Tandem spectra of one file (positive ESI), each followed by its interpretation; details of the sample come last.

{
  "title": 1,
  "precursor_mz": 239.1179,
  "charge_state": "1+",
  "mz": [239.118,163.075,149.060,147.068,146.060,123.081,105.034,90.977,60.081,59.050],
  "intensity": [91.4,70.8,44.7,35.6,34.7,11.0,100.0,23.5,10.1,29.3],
  "ann": ["C15H15N2O+ (precursor)","","","C9H9NO+•","C9H8NO+ (C6H7N lost)","C8H11O+","C7H5O+","","","C3H7O+"]
}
Tentative composition C15H15N2O+. The call may need more than this one scan. Observed at 186 s.

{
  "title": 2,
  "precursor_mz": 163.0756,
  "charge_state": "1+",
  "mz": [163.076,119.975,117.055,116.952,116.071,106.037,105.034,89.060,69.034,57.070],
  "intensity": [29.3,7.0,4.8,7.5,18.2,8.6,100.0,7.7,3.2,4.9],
  "ann": ["C10H11O2+ (precursor)","","","","","","C7H5O+ (C3H6O lost)","","",""]
}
Composition C10H11O2+; not identified further. This scan alone may not settle the call. Observed at 191 s.
Candidates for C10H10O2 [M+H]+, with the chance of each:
  Benzoylacetone, CC(=O)CC(=O)c1ccccc1 35%
  Allyl benzoate, C=CCOC(=O)c1ccccc1 16%
  something else 49%

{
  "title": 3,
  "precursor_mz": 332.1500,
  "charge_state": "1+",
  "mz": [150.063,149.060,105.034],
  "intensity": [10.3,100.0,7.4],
  "ann": ["","C9H9O2+","C7H5O+"]
}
[M+NH4]+ of C18H18O5; probably Diethylene glycol dibenzoate, O=C(OCCOCCOC(=O)c1ccccc1)c1ccccc1 or a near isomer. Class: Benzene and substituted derivatives. Observed at 193 s.
Candidates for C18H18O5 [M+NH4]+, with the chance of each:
  Diethylene glycol dibenzoate, O=C(OCCOCCOC(=O)c1ccccc1)c1ccccc1 49%
  something else 51%

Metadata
Acquired on: Q Exactive
Method: C18 positive mode DDA Q Exactive
Run type: blank
Dataset: Maternal Infant Mouse Antibiotics
